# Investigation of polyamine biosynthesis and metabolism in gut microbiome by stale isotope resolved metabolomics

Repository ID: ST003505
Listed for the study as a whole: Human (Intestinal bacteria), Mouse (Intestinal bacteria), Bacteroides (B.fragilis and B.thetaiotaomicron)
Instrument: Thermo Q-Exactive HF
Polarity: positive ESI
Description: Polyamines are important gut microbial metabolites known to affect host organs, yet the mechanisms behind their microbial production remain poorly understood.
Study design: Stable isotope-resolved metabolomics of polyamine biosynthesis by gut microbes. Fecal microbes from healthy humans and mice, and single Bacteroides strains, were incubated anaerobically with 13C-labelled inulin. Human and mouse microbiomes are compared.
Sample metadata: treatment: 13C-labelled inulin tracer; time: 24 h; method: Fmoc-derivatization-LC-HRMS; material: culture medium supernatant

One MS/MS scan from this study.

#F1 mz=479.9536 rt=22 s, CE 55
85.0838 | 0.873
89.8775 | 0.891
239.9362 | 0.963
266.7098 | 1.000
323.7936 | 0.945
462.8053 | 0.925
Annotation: Likely inorganic or metal-containing ion. Estimated probability 0.65.
